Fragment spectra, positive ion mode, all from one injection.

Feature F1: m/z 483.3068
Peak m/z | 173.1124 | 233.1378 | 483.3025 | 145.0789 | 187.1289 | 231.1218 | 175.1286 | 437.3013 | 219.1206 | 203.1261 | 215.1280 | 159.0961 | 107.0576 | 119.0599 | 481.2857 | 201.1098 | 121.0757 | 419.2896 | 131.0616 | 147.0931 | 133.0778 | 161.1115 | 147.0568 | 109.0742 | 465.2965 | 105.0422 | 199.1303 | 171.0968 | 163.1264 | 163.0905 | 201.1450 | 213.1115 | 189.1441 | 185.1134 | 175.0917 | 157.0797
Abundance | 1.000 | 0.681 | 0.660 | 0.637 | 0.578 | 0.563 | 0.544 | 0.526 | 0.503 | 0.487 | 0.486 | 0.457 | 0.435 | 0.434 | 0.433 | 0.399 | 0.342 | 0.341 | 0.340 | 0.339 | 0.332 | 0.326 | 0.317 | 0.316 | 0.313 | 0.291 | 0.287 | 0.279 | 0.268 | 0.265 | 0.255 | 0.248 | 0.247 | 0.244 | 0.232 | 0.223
Precursor loses CH2O2 to 437.3013, CH2O2 + H2O to 419.2896. Small ions: 121.0757 C7H9N2+, 119.0599 C7H7N2+. Eluted at 4.0 min.

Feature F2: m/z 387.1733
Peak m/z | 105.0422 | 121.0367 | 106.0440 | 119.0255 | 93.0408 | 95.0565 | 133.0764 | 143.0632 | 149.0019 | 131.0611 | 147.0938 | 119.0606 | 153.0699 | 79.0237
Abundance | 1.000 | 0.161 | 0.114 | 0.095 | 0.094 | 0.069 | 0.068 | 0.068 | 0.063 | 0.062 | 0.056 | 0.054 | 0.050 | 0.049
Small ions: 133.0764 C8H9N2+, 119.0606 C7H7N2+. Eluted at 4.3 min.

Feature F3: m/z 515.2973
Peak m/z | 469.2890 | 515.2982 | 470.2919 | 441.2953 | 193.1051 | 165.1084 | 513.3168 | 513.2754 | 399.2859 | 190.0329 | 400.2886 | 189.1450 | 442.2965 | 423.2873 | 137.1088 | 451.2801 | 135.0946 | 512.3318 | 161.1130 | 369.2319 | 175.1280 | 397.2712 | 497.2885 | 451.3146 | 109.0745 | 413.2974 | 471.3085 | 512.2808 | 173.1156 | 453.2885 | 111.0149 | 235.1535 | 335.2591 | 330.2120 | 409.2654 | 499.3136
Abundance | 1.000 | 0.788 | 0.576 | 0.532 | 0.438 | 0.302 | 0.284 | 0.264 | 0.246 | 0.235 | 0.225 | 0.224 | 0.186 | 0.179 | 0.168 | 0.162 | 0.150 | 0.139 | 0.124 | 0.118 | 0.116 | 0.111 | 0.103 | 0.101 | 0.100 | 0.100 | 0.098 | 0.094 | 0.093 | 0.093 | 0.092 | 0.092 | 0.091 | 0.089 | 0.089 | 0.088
Precursor loses CH2O2 + H2O to 451.2801, C2H2O3 to 441.2953. Eluted at 4.5 min.

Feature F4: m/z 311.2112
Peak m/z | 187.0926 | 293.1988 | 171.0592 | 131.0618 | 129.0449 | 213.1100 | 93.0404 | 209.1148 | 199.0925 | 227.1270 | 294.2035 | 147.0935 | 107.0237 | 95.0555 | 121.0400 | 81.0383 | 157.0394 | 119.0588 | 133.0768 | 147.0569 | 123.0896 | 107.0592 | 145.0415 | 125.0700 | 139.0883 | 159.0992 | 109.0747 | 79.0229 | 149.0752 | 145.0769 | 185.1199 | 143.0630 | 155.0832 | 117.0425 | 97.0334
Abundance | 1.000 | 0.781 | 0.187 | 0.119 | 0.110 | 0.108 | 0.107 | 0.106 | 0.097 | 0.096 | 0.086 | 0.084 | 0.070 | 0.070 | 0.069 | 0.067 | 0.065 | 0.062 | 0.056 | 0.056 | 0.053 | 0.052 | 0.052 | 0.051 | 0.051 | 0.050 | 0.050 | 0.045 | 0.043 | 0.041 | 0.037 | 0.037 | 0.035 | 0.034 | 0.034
Small ions: 157.0394 C9H5N2O+, 129.0449 C8H5N2+, 107.0237 C5H3N2O+. Eluted at 4.9 min.

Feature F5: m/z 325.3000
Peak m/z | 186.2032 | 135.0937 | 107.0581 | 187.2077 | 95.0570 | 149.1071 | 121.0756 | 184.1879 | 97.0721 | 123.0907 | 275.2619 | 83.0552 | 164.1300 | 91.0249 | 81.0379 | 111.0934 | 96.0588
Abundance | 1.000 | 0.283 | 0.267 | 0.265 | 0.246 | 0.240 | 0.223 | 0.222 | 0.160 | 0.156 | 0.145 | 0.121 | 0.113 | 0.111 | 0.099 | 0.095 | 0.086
Small ions: 121.0756 C7H9N2+. Eluted at 5.6 min.

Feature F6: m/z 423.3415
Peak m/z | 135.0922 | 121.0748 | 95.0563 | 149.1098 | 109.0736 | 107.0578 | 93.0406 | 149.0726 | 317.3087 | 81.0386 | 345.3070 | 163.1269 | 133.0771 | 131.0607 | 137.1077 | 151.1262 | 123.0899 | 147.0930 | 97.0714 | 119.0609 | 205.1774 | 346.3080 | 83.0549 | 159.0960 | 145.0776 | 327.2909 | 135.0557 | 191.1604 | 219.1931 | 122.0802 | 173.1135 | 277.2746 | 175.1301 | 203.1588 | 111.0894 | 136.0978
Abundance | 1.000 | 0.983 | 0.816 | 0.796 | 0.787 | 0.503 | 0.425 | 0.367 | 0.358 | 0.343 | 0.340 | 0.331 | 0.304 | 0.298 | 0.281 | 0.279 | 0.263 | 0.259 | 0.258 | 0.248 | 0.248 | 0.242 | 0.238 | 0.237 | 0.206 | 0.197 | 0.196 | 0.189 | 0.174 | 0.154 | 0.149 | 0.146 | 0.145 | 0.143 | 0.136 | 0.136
Small ions: 137.1077 C8H13N2+, 131.0607 C8H7N2+. Eluted at 6.7 min.

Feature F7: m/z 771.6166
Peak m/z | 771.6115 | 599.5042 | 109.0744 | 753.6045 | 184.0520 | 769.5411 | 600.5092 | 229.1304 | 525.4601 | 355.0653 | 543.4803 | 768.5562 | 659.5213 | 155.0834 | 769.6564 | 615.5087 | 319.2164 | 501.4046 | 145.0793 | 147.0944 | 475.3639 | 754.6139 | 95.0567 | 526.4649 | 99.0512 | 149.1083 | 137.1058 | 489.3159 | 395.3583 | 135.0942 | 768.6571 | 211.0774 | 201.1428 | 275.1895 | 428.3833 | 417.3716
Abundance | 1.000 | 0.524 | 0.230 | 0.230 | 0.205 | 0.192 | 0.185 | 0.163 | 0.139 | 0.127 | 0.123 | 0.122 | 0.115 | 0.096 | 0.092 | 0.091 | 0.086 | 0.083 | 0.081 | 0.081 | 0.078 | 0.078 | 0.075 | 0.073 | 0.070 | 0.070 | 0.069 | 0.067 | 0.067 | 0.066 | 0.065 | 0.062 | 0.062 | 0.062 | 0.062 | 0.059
Precursor loses H2O to 753.6045. Eluted at 7.4 min.

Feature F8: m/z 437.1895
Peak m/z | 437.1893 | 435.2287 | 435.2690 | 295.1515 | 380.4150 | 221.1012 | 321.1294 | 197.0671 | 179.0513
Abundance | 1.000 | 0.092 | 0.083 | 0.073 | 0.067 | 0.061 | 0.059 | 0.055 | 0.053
Ion formula probably C25H29N2O3S+. This scan alone may not settle the call. Eluted at 9.0 min.

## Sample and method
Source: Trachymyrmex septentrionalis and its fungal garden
MS platform: impact HD
This injection: material: fungus garden; extract: dichloromethane:methanol 2:1; latitude and longitude as deposited: 39.71 N, 74.56 W
Project: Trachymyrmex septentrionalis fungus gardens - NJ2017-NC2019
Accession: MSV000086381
